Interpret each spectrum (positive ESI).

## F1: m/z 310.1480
100.0224 ... 300 C4H6NS+
105.0020 ... 110 C3H5O2S+
146.0277 ... 999 C5H8NO2S+
147.0314 ... 56
148.0222 ... 54 C8H6NS+
310.1484 ... 531 C16H24NO3S+ (precursor)
Call: Best ion formula, uncertain: C16H24NO3S+. tR 134 s.
Possible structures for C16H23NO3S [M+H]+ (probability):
  CCC(C)(C)c1ccc(OCC2NC(C(=O)O)CS2)cc1 (0.09)
  Cc1ccc(C(C)(C)C)c(OCC2NC(C(=O)O)CS2)c1 (0.08)
  not listed (0.83)

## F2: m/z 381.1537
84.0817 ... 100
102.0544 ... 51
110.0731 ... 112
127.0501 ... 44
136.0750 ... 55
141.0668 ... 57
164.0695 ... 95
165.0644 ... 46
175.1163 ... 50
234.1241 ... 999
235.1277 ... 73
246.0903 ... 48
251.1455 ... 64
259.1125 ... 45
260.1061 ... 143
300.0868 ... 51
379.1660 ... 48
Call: Fragments with one fitting formula: 102.0544 C4H8NO2+, 84.0817 C5H10N+. tR 128 s.

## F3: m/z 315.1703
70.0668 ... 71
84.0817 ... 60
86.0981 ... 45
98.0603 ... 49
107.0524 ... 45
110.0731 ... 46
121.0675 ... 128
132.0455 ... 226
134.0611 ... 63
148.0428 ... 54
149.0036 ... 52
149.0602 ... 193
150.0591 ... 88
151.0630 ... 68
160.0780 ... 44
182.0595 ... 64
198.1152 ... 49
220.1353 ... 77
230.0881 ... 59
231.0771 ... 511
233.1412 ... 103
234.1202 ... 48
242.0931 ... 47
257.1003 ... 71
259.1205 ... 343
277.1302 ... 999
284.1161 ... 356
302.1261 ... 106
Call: Fragments with one fitting formula: 84.0817 C5H10N+, 70.0668 C4H8N+. tR 127 s.

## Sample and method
Species: Mus musculus
Instrument: maXis
Study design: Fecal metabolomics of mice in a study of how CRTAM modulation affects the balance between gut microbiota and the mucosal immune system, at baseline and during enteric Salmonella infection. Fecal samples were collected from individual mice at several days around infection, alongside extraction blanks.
Treatment: Salmonella infection
Time: day 15
Extract: 50% methanol
Health: healthy
Sex: female
Material: feces
Method: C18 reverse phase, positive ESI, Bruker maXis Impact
Study: SEED - Mouse Fecal Samples
Keywords: mouse, fecal, CMI, SEED
MassIVE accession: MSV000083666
